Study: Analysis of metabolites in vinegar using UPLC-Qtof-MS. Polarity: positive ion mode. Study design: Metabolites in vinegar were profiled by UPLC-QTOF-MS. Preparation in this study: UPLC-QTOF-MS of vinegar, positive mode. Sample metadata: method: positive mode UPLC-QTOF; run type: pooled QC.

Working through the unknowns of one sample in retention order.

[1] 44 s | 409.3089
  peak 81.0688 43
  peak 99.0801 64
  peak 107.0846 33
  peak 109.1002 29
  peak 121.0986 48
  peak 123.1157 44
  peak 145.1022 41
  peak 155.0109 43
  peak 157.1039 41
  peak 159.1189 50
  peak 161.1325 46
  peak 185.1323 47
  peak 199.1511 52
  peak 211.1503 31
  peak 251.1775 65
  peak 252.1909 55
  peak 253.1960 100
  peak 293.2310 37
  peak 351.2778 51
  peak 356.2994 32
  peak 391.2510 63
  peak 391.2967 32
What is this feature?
Ion formula probably C28H41O2+. Confidence 0.53.
Assigned peaks: 81.0688: C6H9+; 99.0801: C6H11O+; 107.0846: C8H11+; 109.1002: C8H13+; 123.1157: C9H15+; 145.1022: C11H13+; 161.1325: C12H17+; 185.1323: C14H17+; 251.1775: C19H23+; 253.1960: C19H25+; 391.2967: C28H39O+

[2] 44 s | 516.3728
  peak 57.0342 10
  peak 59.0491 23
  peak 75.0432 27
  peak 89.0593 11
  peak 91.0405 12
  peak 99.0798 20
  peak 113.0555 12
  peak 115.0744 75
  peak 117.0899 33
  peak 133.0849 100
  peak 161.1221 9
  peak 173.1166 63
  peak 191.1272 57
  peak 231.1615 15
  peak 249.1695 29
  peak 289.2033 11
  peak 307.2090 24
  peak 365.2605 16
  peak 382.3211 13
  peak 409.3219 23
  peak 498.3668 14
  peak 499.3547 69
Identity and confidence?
Neutral losses: H2O to 498.3668. Low-mass fragments fit 89.0593 C4H9O2+, 75.0432 C3H7O2+, 59.0491 C3H7O+, 57.0342 C3H5O+. Formula: undetermined. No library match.

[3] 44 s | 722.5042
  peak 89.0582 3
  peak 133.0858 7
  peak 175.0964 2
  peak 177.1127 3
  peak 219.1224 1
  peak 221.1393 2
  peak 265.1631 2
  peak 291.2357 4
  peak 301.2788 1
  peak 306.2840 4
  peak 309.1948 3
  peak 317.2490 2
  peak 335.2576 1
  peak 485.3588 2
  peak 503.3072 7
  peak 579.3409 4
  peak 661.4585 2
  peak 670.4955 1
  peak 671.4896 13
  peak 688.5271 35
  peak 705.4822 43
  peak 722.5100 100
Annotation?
Neutral losses: NH3 to 705.4822. Low-mass fragments fit 89.0582 C4H9O2+. Formula: undetermined. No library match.
